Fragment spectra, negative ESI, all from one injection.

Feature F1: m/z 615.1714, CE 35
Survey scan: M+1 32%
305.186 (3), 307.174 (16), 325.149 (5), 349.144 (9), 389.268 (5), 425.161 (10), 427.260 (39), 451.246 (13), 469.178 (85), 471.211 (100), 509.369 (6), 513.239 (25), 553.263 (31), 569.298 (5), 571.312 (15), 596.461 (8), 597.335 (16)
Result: The ion is C30H31O14-. This scan alone may not settle the call. Some main peaks are unassigned, so the spectrum may be mixed. Observed at 3493 s.

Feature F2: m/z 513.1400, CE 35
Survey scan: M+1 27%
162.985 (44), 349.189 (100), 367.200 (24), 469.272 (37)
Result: The ion is C26H25O11-. This scan alone may not settle the call. Some main peaks are unassigned, so the spectrum may be mixed. Observed at 3493 s.

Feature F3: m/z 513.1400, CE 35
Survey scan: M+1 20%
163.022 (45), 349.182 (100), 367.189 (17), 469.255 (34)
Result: Likely formula C26H26O11 ([M-H]-, ion C26H25O11-). This scan alone may not settle the call. Estimated probability 0.91. Observed at 3490 s.

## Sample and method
Listed for the study as a whole: Petroselinum crispum, blank sample
MS platform: LTQ-FT (Thermo Fisher Scientific)
Sample: cultivar: Paramount; organism: Petroselinum crispum; tissue: shoot
Project: LC-MS analysis of parsley
